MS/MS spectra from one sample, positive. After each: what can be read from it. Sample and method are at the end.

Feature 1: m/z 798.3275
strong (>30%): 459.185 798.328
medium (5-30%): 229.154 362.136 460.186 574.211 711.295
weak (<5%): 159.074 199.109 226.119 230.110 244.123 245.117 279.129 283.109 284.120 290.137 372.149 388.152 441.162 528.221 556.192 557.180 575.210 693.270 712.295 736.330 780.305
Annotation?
Likely formula C35H49N7O13 ([M+Na]+, ion C35H49N7NaO13+). Class: Polypeptides. This ion alone may not settle the call. (p = 0.88). tR 420 s.
Peaks:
798.328 C35H49N7NaO13+ (precursor)
736.330 C34H47N7NaO10+ loss of CH2O3
245.117 C15H17O3+
199.109 C12H16NaO+
159.074 C4H12N2NaO3+

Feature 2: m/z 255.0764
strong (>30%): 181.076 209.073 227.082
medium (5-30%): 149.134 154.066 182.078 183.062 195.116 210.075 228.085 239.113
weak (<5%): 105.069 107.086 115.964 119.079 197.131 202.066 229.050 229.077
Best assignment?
Neutral losses: CO to 227.082, C2H2O3 to 181.076. tR 421 s.

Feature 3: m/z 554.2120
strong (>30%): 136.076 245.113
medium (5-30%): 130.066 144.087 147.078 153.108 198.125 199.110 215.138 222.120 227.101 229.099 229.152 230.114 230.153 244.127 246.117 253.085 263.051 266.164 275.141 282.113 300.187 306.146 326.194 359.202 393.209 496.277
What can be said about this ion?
Best ion formula, uncertain: C28H32N3O9+. This scan alone may not settle the call. (p = 0.73). tR 426 s.
Peaks:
359.202 C25H27O2+
282.113 C17H16NO3+
266.164 C17H20N3+
263.051 C8H11N2O8+
253.085 C16H13O3+
245.113 C10H17N2O5+
230.153 C15H20NO+
230.114 C9H16N3O4+
215.138 C10H19N2O3+
136.076 C8H10NO+

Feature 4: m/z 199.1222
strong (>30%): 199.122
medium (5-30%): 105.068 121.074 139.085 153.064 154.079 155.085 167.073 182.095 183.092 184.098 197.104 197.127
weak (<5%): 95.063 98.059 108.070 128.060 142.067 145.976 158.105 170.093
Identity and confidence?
Likely formula C13H14N2 ([M+H]+, ion C13H15N2+). tR 427 s.

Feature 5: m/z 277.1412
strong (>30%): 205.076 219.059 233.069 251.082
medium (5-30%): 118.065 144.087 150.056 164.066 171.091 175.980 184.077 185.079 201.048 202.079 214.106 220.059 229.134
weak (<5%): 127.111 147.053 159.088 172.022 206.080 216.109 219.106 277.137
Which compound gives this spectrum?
Ion formula C14H22NaO4+; adduct and structure open. This ion alone may not settle the call. Some main peaks are unassigned, so the spectrum may be mixed. tR 429 s.

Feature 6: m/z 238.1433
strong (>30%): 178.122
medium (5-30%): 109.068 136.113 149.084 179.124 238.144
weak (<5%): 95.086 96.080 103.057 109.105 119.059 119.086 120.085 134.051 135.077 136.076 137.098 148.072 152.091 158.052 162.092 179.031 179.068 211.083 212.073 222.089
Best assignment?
Likely formula C13H19NO3 ([M+H]+, ion C13H20NO3+). This scan alone may not settle the call. (p = 0.83). tR 431 s.
Peaks:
238.144 C13H20NO3+ (precursor)
178.122 C11H16NO+ loss of C2H4O2
162.092 C10H12NO+ loss of C3H8O2
119.086 C9H11+

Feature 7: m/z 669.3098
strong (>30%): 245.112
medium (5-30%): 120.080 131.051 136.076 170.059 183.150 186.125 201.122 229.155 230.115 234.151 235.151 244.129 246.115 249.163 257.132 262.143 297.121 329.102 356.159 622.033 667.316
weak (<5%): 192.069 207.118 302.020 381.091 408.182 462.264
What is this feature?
By mass alone: 136.076 C8H10NO+, 120.080 C8H10N+. Often a marker: 136.076 (tyrosine immonium); isomers are possible. tR 437 s.

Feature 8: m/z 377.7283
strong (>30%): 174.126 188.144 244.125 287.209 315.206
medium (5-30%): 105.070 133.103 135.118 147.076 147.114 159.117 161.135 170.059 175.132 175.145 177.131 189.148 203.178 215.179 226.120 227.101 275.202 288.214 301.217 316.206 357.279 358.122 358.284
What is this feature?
By mass alone: 159.117 C12H15+, 147.076 C5H11N2O3+, 105.070 C8H9+. tR 440 s.

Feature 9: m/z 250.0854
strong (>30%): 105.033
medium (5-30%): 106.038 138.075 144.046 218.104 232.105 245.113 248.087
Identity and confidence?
Best ion formula, uncertain: C16H12NO2+. This scan alone may not settle the call. (p = 0.75). tR 441 s.
Peaks:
105.033 C7H5O+

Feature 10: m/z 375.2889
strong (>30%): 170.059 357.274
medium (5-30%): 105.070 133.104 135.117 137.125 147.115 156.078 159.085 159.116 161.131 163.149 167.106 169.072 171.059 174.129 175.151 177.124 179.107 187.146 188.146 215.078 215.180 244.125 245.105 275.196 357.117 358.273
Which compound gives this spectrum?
Best ion formula, uncertain: C24H39O3+. Some main peaks are unassigned, so the spectrum may be mixed. tR 442 s.

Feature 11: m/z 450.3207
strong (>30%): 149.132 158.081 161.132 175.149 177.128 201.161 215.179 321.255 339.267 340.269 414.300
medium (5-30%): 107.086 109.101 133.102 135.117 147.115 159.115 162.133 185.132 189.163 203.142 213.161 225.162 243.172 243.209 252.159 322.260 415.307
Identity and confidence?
Tentatively Glycoursodeoxycholic acid, CC(CCC(=O)NCC(=O)O)C1CCC2C3C(O)CC4CC(O)CCC4(C)C3CCC12C (C26H43NO5, [M+H]+). Class: Steroids and steroid derivatives. (p = 0.65). tR 445 s.
Peaks:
415.307 C26H41NO3+•
414.300 C26H40NO3+ loss of 2 H2O
339.267 C24H35O+
252.159 C14H22NO3+
243.209 C18H27+
225.162 C17H21+
215.179 C16H23+
203.142 C14H19O+
189.163 C14H21+
185.132 C14H17+
177.128 C12H17O+
175.149 C13H19+
161.132 C12H17+
158.081 C7H12NO3+
149.132 C11H17+
135.117 C10H15+
109.101 C8H13+
107.086 C8H11+
Candidates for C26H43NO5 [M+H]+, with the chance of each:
Glycoursodeoxycholic acid, CC(CCC(=O)NCC(=O)O)C1CCC2C3C(O)CC4CC(O)CCC4(C)C3CCC12C: 0.65
glycodeoxycholic acid, CC(CCC(=O)NCC(=O)O)C1CCC2C3CCC4CC(O)CCC4(C)C3CC(O)C12C: 0.03
none of these: 0.32

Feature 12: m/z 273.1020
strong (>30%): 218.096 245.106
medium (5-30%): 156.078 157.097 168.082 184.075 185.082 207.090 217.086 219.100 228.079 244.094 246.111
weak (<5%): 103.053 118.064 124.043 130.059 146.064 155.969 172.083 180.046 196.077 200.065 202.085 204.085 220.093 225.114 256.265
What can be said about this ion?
Tentative formulas, best first: C18H13N2O+, score 0.46. tR 446 s.

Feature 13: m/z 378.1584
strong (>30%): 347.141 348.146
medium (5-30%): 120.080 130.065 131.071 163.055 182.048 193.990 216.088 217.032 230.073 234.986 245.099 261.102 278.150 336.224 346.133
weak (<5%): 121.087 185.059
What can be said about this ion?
Neutral losses: CH4O to 346.133. By mass alone: 130.065 C9H8N+, 120.080 C8H10N+. Often a marker: 130.065 (indole methylene); isomers are possible. tR 453 s.

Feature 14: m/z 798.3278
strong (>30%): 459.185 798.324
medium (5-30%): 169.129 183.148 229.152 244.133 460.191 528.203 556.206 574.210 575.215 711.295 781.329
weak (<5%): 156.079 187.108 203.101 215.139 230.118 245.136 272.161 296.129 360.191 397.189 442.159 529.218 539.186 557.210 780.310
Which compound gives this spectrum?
Likely formula C35H49N7O13 ([M+Na]+, ion C35H49N7NaO13+). This ion alone may not settle the call. (p = 0.81). tR 458 s.
Peaks:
798.324 C35H49N7NaO13+ (precursor)
244.133 C15H18NO2+
230.118 C14H16NO2+
229.152 C9H22N2NaO3+
215.139 C10H19N2O3+

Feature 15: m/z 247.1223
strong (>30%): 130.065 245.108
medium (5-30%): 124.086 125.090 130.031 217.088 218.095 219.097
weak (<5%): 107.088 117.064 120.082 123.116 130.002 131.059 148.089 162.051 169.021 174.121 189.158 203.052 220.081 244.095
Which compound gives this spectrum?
By mass alone: 130.065 C9H8N+. Often a marker: 130.065 (indole methylene); isomers are possible. Tentative formulas, best first: C17H15N2+, score 0.84. If right, neutral C17H14N2, [M+H]+. tR 466 s.

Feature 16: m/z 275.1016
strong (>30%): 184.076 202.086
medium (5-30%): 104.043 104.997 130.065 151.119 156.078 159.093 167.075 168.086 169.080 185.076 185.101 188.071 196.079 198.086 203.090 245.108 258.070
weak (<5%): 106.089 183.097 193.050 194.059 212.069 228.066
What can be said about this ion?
Tentative formulas, best first: C14H15N2O4+, score 0.53. If right, neutral C14H14N2O4, [M+H]+. Under C14H15N2O4+: fragment formulas: 228.066 C13H10NO3+, 212.069 C13H10NO2+, 202.086 C12H12NO2+, 194.059 C13H8NO+, 193.050 C10H9O4+, 188.071 C11H10NO2+, 184.076 C12H10NO+, 130.065 C9H8N+. tR 468 s.

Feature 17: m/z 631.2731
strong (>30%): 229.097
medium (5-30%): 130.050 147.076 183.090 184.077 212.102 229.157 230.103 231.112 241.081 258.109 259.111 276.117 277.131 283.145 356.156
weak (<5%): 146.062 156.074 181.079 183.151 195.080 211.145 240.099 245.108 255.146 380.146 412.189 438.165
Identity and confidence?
By mass alone: 147.076 C5H11N2O3+, 130.050 C5H8NO3+. tR 471 s.

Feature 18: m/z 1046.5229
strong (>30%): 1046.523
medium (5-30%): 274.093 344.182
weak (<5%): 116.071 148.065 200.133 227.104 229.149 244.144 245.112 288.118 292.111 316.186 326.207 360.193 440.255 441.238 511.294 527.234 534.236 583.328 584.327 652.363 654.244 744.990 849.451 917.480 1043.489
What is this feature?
Neutral losses: C5H7NO3 to 917.480. By mass alone: 116.071 C5H10NO2+. tR 473 s.

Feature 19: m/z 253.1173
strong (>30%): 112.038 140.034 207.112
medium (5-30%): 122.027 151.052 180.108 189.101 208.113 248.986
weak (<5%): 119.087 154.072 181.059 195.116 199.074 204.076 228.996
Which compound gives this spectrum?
Neutral losses: CH2O2 to 207.112, CH2O2 + H2O to 189.101. Tentative formulas, best first: C12H17N2O4+, score 0.96. If right, neutral C12H16N2O4, [M+H]+. Under C12H17N2O4+: assigned ions: 207.112 C11H15N2O2+, 189.101 C11H13N2O+, 140.034 C6H6NO3+, 112.038 C5H6NO2+. tR 473 s.

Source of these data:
Organism: Cutibacterium acnes
Mass spectrometer: maXis
Setting: anaerobic culture
Method: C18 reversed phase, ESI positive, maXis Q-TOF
Treatment: monoculture
Medium: BHI liquid medium
Strain: KPA171202
Material: culture supernatant XAD16 extract
Study: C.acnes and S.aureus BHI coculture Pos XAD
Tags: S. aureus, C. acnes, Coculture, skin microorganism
